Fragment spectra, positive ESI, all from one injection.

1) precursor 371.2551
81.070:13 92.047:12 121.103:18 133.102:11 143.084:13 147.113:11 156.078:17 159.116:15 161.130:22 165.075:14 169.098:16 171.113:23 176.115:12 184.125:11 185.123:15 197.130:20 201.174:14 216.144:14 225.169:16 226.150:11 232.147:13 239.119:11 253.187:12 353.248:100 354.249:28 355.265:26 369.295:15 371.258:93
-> Ion formula probably C24H35O3+. RT = 5.6 min

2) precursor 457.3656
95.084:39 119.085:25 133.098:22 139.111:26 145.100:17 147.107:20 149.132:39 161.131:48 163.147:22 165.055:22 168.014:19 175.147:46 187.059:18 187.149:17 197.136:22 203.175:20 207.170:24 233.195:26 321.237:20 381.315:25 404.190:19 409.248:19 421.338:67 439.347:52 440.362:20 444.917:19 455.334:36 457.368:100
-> Ion formula probably C30H49O3+. RT = 5.6 min

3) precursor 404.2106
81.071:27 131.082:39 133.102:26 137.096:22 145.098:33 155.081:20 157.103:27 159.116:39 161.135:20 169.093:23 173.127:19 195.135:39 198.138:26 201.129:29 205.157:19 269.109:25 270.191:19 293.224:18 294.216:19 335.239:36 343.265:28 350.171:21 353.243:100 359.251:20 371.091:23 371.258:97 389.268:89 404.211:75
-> Ion formula probably C19H34NO6S+. This scan alone may not settle the call. RT = 5.6 min

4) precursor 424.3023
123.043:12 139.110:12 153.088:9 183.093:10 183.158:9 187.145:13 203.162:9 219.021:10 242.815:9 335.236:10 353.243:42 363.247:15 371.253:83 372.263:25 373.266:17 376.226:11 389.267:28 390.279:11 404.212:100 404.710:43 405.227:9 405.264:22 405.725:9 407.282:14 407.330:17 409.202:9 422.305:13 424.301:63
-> Composition C24H42NO5+; not identified further. This scan alone may not settle the call. RT = 5.7 min

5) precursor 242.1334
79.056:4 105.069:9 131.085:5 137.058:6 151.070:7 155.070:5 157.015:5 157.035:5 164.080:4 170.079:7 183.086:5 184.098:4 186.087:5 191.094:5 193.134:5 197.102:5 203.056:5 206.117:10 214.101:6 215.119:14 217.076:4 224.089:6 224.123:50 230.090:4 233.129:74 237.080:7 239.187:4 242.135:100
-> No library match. No formula scored well. Losses from the precursor: H2O to 224.123. Small ions: 105.069 C8H9+. RT = 5.8 min

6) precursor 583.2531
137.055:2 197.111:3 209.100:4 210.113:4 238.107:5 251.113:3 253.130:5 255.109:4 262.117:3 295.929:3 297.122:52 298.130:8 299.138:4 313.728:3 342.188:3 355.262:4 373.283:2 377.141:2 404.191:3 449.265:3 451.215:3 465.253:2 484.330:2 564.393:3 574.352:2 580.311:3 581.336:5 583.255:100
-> Ion formula probably C33H35N4O6+. RT = 5.8 min.
Peak formulas, by exact mass: 137.055: C3H9N2O4+; 197.111: C6H17N2O5+; 209.100: C8H17O6+; 210.113: C11H16NO3+; 238.107: C12H16NO4+; 251.113: C11H15N4O3+; 262.117: C13H16N3O3+; 297.122: C17H17N2O3+; 298.130: C20H16N3+; 299.138: C17H19N2O3+; 449.265: C30H33N4+ (C3H2O6 lost); 451.215: C28H27N4O2+ (C5H8O4 lost); 465.253: C31H33N2O2+ (C2H2N2O4 lost); 583.255: C33H35N4O6+ precursor

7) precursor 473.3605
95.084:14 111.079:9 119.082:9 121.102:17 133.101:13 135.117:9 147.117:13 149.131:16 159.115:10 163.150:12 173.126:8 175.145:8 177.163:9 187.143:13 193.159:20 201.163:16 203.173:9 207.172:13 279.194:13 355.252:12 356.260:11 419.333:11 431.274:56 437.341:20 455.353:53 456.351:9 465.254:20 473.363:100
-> Composition C30H49O4+; not identified further. RT = 5.8 min.
Possible structures for C30H48O4 [M+H]+ (probability): Triptotriterpenic acid A, CC1(C(=O)O)CC(O)C2(C)CCC3(C)C(=CCC4C5(C)CCC(O)C(C)(C)C5CCC43C)C2C1 (9%); CC1(C(=O)O)CCC2(C)CCC3(C)C(=CC(O)C4C5(C)CCC(O)C(C)(C)C5CCC43C)C2C1 (4%); CC1(C(=O)O)CCC2(C)CCC3(C)C(=CCC4C5(C)C(O)CC(O)C(C)(C)C5CCC43C)C2C1 (3%); none of these (84%)
Peak formulas, by exact mass: 95.084: C7H11+; 111.079: C7H11O+; 121.102: C9H13+; 133.101: C10H13+; 135.117: C10H15+; 147.117: C11H15+; 149.131: C11H17+; 159.115: C12H15+; 177.163: C13H21+; 193.159: C13H21O+; 201.163: C15H21+; 207.172: C14H23O+; 279.194: C17H27O3+ (C13H22O lost); 437.341: C30H45O2+ (2 H2O lost); 455.353: C30H47O3+ (H2O lost); 473.363: C30H49O4+ precursor

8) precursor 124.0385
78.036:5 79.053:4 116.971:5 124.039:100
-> Ion formula probably C6H6NO2+. RT = 5.9 min

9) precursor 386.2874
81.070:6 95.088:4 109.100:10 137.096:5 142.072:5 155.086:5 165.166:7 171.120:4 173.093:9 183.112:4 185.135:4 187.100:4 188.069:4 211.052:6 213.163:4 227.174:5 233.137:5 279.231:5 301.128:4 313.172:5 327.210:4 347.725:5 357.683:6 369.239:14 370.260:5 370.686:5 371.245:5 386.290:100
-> Ion formula probably C21H40NO5+. This scan alone may not settle the call. RT = 5.9 min

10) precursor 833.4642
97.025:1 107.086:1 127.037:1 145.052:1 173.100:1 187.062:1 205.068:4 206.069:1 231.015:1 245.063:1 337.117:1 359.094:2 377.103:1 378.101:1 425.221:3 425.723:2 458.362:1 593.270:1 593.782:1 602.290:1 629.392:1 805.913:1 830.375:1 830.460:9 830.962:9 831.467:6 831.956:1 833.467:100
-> Composition C43H70NaO14+; not identified further. This ion alone may not settle the call. RT = 5.9 min

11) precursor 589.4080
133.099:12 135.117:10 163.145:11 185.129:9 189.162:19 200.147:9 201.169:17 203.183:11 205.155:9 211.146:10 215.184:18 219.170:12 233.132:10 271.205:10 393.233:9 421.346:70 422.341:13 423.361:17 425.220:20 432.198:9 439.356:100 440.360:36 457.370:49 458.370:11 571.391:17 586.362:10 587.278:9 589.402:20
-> Ion formula probably C35H57O7+. RT = 6.0 min.
Peak formulas, by exact mass: 135.117: C10H15+; 189.162: C14H21+; 211.146: C16H19+; 233.132: C18H17+; 271.205: C19H27O+; 423.361: C30H47O+ (C5H10O6 lost); 439.356: C30H47O2+ (C5H10O5 lost); 571.391: C35H55O6+ (H2O lost); 589.402: C35H57O7+ precursor

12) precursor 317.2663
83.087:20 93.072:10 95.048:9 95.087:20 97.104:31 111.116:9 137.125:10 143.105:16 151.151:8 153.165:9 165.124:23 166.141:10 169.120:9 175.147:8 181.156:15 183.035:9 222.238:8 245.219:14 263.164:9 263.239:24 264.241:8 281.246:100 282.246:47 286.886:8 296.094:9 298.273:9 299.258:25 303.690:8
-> Ion formula probably C18H37O4+. RT = 6.0 min

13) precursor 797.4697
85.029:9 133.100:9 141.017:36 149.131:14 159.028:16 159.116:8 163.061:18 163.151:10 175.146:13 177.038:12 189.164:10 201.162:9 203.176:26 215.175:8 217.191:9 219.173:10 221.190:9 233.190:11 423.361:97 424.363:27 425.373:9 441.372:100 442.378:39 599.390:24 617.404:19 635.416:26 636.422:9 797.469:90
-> [M+H]+ of C42H68O14; a weak lead is Soyasaponin III, CC1(C)CC(O)C2(C)CCC3(C)C(=CCC4C5(C)CCC(OC6OC(C(=O)O)C(O)C(O)C6OC6OC(CO)C(O)C(O)C6O)C(C)(CO)C5CCC43C)C2C1 or something close to it. Class: Prenol lipids. RT = 6.1 min.
Possible structures for C42H68O14 [M+H]+ (probability): Soyasaponin III, CC1(C)CC(O)C2(C)CCC3(C)C(=CCC4C5(C)CCC(OC6OC(C(=O)O)C(O)C(O)C6OC6OC(CO)C(O)C(O)C6O)C(C)(CO)C5CCC43C)C2C1 (66%); CC1(C)CC2C3=CCC4C5(C)CCC(OC6OC(C(=O)O)C(O)C(O)C6OC6OC(CO)C(O)C(O)C6O)C(C)(CO)C5CCC4(C)C3(C)CCC2(C)CC1O (7%); none of these (27%)
Peak formulas, by exact mass: 85.029: C4H5O2+; 133.100: C10H13+; 141.017: C6H5O4+; 149.131: C11H17+; 159.028: C6H7O5+; 159.116: C12H15+; 175.146: C13H19+; 177.038: C6H9O6+; 189.164: C14H21+; 201.162: C15H21+; 219.173: C15H23O+; 221.190: C15H25O+; 233.190: C16H25O+; 423.361: C30H47O+; 425.373: C30H49O+; 441.372: C30H49O2+; 599.390: C36H55O7+ (C6H14O7 lost); 635.416: C36H59O9+ (C6H10O5 lost); 797.469: C42H69O14+ precursor

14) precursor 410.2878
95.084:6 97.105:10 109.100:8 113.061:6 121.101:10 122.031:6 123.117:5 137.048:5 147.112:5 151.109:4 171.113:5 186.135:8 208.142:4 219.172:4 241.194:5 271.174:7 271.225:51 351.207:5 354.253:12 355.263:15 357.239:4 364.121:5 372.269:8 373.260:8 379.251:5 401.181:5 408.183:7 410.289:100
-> Composition C23H40NO5+; not identified further. This scan alone may not settle the call. RT = 6.1 min.
Peak formulas, by exact mass: 95.084: C7H11+; 109.100: C8H13+; 121.101: C9H13+; 123.117: C9H15+; 219.172: C15H23O+ (C8H17NO4 lost); 271.225: C16H31O3+ (C7H9NO2 lost); 357.239: C23H33O3+ (2 H2O + NH3 lost); 410.289: C23H40NO5+ precursor

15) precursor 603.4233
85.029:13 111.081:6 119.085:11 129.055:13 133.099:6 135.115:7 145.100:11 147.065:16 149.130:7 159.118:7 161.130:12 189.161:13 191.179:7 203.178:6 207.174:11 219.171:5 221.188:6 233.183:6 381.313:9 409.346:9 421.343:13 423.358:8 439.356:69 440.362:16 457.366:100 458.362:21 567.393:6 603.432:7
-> Likely formula C36H58O7 ([M+H]+, ion C36H59O7+). Class: Prenol lipids. RT = 6.1 min.
Peak formulas, by exact mass: 85.029: C4H5O2+; 111.081: C7H11O+; 119.085: C9H11+; 129.055: C6H9O3+; 135.115: C10H15+; 145.100: C11H13+; 147.065: C6H11O4+; 189.161: C14H21+; 191.179: C14H23+; 203.178: C15H23+; 207.174: C14H23O+; 221.188: C15H25O+; 381.313: C27H41O+; 409.346: C29H45O+ (C7H14O6 lost); 421.343: C30H45O+ (C6H14O6 lost); 423.358: C30H47O+ (C6H12O6 lost); 439.356: C30H47O2+ (C6H12O5 lost); 457.366: C30H49O3+ (C6H10O4 lost)

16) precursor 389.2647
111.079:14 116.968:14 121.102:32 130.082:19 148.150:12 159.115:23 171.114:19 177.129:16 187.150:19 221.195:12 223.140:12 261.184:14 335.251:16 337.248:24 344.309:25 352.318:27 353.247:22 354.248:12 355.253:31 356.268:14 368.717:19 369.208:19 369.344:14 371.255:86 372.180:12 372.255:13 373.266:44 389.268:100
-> Ion formula probably C24H37O4+. This scan alone may not settle the call. Some main peaks are unassigned, so the spectrum may be mixed. RT = 6.1 min

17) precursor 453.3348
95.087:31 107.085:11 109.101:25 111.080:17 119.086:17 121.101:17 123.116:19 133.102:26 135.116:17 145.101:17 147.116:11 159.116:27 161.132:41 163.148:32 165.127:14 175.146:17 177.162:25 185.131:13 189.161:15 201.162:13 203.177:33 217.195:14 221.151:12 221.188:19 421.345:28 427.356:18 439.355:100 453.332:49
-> Composition C30H45O3+; not identified further. RT = 6.2 min.
Peak formulas, by exact mass: 107.085: C8H11+; 109.101: C8H13+; 111.080: C7H11O+; 119.086: C9H11+; 121.101: C9H13+; 123.116: C9H15+; 133.102: C10H13+; 135.116: C10H15+; 145.101: C11H13+; 147.116: C11H15+; 159.116: C12H15+; 161.132: C12H17+; 163.148: C12H19+; 165.127: C11H17O+; 175.146: C13H19+; 177.162: C13H21+; 185.131: C14H17+; 189.161: C14H21+; 201.162: C15H21+; 203.177: C15H23+; 217.195: C16H25+; 221.151: C14H21O2+; 221.188: C15H25O+; 453.332: C30H45O3+ precursor

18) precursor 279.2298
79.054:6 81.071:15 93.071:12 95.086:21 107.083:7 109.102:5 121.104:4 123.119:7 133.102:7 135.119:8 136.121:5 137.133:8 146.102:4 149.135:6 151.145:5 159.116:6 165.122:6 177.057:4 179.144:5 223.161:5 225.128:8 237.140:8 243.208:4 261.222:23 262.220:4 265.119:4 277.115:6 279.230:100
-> Composition C18H31O2+; not identified further. RT = 6.2 min

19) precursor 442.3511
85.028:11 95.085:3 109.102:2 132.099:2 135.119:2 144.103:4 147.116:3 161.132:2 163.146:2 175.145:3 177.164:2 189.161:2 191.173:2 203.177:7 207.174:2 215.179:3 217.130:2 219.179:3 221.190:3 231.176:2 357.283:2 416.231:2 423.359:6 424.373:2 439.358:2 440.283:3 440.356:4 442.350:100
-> Composition C25H48NO5+; not identified further. This scan alone may not settle the call. RT = 6.3 min

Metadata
Organism: Mus musculus
Instrument: maXis
Preparation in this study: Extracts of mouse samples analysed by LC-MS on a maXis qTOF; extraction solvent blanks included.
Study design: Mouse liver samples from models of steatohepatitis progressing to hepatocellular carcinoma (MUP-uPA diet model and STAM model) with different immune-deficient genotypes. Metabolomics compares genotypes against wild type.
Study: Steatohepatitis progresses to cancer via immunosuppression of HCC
Tags: HCC, NAFLD, NASH
